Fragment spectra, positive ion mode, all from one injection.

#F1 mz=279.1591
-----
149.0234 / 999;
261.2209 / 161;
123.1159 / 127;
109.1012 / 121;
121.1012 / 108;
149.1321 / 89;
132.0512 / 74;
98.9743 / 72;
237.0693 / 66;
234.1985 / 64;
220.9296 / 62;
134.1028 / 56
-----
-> C16H23O4+; most likely C16H22O4 as [M+H]+. No structure assigned. This scan alone may not settle the call. (p = 0.85). Elutes at 999 s.
Candidates for C16H22O4 [M+H]+, with the chance of each: Dibutyl phthalate, CCCCOC(=O)c1ccccc1C(=O)OCCCC, p=0.12; not listed, p=0.88
Annotated peaks: 109.1012 C8H13+; 121.1012 C9H13+; 123.1159 C9H15+; 149.0234 C8H5O3+; 149.1321 C11H17+

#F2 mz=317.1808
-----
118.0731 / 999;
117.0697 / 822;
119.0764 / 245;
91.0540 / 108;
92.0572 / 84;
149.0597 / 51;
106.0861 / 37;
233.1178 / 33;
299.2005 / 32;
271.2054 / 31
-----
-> Small ions: 117.0697 C9H9+, 91.0540 C7H7+. Elutes at 1010 s.

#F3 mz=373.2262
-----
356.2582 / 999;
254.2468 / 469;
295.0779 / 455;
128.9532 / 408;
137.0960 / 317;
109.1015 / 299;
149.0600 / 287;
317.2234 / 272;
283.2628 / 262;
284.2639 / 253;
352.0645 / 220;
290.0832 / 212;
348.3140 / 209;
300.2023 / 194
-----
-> Small ions: 137.0960 C9H13O+, 109.1015 C8H13+. Elutes at 1030 s.

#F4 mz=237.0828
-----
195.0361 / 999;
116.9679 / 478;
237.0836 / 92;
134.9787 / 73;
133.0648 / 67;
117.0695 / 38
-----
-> Reads as calcium adduct ion (CaC8H21O3S+). (p = 0.93). Elutes at 1032 s.

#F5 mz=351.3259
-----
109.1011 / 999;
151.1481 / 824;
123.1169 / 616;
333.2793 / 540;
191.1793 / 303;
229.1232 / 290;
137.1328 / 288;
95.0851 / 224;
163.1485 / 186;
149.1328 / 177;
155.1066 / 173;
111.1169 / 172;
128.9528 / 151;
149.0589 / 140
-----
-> C23H43O2+; most likely C23H42O2 as [M+H]+. No structure assigned. (p = 0.77). Elutes at 1054 s.
Annotated peaks: 95.0851 C7H11+; 109.1011 C8H13+; 111.1169 C8H15+; 123.1169 C9H15+; 137.1328 C10H17+; 149.1328 C11H17+; 151.1481 C11H19+; 155.1066 C9H15O2+; 163.1485 C12H19+; 191.1793 C14H23+

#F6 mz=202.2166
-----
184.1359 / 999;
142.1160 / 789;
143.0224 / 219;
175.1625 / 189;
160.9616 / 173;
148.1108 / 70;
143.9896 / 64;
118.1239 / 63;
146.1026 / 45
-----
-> Ion formula probably C12H28NO+. Much of the strong signal is not assigned to this ion. Elutes at 1057 s.

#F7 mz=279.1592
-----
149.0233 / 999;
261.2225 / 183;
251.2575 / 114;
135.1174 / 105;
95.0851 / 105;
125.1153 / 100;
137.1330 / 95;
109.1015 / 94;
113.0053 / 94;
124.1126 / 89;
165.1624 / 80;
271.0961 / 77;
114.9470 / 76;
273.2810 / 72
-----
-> C16H23O4+; most likely C16H22O4 as [M+H]+. No structure assigned. Class: Benzene and substituted derivatives. (p = 0.88). Elutes at 1061 s.
Candidates for C16H22O4 [M+H]+, with the chance of each: Dibutyl phthalate, CCCCOC(=O)c1ccccc1C(=O)OCCCC, p=0.18; not listed, p=0.82
Annotated peaks: 95.0851 C7H11+; 109.1015 C8H13+; 135.1174 C10H15+; 137.1330 C10H17+; 149.0233 C8H5O3+

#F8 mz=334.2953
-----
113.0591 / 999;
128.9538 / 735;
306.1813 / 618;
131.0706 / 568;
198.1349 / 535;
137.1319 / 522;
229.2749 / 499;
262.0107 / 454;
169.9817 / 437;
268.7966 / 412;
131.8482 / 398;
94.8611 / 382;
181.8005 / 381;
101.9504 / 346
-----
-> Ion formula probably C18H40NO4+. This scan alone may not settle the call. Elutes at 1064 s.

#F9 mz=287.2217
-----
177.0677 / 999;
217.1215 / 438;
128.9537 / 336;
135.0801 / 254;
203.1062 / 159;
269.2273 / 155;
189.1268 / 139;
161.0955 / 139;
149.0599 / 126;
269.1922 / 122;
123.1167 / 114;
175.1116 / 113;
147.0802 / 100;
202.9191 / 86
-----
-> Ion formula probably C16H31O4+. This scan alone may not settle the call. Elutes at 1067 s.

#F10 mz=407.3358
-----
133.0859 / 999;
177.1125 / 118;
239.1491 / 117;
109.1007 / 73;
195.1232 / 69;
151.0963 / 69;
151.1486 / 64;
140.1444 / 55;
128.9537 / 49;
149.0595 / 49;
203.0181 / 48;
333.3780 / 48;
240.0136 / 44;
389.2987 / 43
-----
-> C22H47O6+; most likely C22H46O6 as [M+H]+. No structure assigned. (p = 0.95). Elutes at 1073 s.
Candidates for C22H46O6 [M+H]+, with the chance of each: Laureth-5, CCCCCCCCCCCCOCCOCCOCCOCCOCCO, p=0.30; CCCCCCCCC(C)CCOCCOCCOCCOCCOCCO, p=0.03; not listed, p=0.67
Annotated peaks: 109.1007 C8H13+; 151.0963 C6H15O4+; 151.1486 C11H19+; 195.1232 C8H19O5+; 239.1491 C10H23O6+

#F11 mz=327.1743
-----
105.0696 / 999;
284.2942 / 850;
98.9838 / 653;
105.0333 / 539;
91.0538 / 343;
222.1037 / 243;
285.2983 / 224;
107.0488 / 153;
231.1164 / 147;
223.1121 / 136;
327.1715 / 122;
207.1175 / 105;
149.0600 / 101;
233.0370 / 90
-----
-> Small ions: 107.0488 C7H7O+, 105.0696 C8H9+, 91.0538 C7H7+. Commonly read as 91.0538 (benzyl or tropylium), though other structures fit. Elutes at 1076 s.

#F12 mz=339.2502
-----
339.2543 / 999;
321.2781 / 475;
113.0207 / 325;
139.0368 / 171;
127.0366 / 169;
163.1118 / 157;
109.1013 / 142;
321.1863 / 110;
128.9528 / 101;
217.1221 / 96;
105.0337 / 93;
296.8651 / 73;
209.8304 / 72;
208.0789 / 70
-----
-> Small ions: 109.1013 C8H13+. Elutes at 1077 s.

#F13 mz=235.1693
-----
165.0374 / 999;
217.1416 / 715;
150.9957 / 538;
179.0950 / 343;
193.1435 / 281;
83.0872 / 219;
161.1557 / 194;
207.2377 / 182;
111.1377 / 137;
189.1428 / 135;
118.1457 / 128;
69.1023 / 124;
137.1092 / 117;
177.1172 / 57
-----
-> Composition C15H23O2+; not identified further. This scan alone may not settle the call. Much of the strong signal is not assigned to this ion. Elutes at 1081 s.

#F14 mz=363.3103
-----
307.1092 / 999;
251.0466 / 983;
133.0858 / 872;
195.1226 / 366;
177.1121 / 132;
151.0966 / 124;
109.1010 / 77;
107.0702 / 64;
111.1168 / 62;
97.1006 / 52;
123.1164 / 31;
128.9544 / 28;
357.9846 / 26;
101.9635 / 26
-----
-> Ion formula probably C20H43O5+. Elutes at 1082 s.

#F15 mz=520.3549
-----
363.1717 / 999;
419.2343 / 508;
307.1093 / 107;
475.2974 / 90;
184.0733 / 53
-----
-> C30H51NO4P+; most likely C30H47O4P as [M+NH4]+. No structure assigned. (p = 0.75). Elutes at 1106 s.
Candidates for C30H47O4P [M+NH4]+, with the chance of each: bis(2,4-ditert-butylphenyl) ethyl phosphate, CCOP(=O)(Oc1ccc(C(C)(C)C)cc1C(C)(C)C)Oc1ccc(C(C)(C)C)cc1C(C)(C)C, p=0.39; not listed, p=0.61
Annotated peaks: 184.0733 C5H15NO4P+; 307.1093 C16H20O4P+; 363.1717 C20H28O4P+; 419.2343 C24H36O4P+; 475.2974 C28H44O4P+ loss of C2H7N

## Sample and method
Organism or sample type: Homo sapiens
Instrument: LTQ Orbitrap Velos
Sample: method: lipidomics LC-MS/MS, positive mode, HSS T3, LTQ Orbitrap Velos; material: primary lung fibroblasts; treatment: mock infection (no virus); time: 0 h
Title: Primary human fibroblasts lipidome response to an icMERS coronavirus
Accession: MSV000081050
